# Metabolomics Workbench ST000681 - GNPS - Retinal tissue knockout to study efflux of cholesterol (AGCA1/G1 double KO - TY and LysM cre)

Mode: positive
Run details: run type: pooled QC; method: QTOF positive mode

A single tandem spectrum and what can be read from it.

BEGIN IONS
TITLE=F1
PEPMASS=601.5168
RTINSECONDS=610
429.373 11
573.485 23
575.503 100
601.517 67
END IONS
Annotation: Mass differences fit C2H4 to 573.485. Tentative formulas, best first: C39H69O4+ 0.15; C37H70NaO4+ 0.09.
